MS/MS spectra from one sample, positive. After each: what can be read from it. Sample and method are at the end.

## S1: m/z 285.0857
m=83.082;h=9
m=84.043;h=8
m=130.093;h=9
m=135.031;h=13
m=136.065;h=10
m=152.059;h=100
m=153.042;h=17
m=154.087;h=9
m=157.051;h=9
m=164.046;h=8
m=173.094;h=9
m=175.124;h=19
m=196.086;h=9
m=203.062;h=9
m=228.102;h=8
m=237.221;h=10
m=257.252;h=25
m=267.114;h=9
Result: Neutral losses: C5H8O4 to 153.042. RT = 39 s

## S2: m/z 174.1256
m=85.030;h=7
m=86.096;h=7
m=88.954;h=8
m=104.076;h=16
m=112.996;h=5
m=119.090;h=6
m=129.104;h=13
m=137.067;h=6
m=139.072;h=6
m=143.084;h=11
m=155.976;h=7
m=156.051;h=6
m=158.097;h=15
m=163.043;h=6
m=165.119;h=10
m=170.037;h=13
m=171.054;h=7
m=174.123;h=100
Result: Best ion formula, uncertain: C7H16N3O2+. A better scan would help confirm this. RT = 44 s

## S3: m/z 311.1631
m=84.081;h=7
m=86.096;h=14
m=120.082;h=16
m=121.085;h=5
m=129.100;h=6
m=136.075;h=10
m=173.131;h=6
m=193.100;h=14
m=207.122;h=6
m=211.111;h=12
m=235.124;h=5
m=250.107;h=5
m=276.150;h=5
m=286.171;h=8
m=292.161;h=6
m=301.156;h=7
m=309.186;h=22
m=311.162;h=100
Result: Fragments with one fitting formula: 86.096 C5H12N+, 84.081 C5H10N+. Often a marker: 86.096 (leucine or isoleucine immonium), 84.081 (lysine or pipecolate immonium); isomers are possible. RT = 137 s

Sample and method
Organism or sample type: Mus musculus
Acquired on: maXis
Preparation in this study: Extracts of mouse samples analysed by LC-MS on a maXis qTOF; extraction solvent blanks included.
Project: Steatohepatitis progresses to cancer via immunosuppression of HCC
Tags: HCC, NAFLD, NASH
Repository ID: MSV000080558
